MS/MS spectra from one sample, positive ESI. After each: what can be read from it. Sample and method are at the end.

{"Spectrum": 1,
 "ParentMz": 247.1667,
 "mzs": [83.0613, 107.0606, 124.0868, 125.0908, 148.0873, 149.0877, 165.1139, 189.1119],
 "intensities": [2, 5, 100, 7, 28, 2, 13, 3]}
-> Ion formula probably C12H19N6+. Observed at 13.1 min.
Annotated peaks: 165.1139: C8H13N4+ (C4H6N2 lost); 148.0873: C8H10N3+ (C4H9N3 lost); 124.0868: C6H10N3+; 107.0606: C6H7N2+

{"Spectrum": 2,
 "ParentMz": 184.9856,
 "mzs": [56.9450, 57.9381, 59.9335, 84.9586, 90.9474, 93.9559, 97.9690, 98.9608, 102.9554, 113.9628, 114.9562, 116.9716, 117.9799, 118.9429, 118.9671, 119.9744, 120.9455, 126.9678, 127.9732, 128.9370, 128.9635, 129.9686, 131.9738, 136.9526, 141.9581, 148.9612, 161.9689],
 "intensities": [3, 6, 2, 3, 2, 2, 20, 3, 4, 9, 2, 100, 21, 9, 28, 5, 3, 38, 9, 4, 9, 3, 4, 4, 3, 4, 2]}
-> Reads as inorganic or metal-containing ion. Observed at 13.2 min.

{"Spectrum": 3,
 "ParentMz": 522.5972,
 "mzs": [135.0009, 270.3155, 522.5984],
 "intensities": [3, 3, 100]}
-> Ion formula C36H76N+; adduct and structure open. This scan alone may not settle the call. Observed at 12.8 min.

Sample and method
Source given for the study: food metagenome
Instrument: maXis
Treatment: raw
Extract: ethanol
Material: chicken thigh
Method: C18 RP-UHPLC, maXis Impact QTOF, positive mode
Project: Qiime2 Metabolomics Plugin - Tutorial - Categorical Data
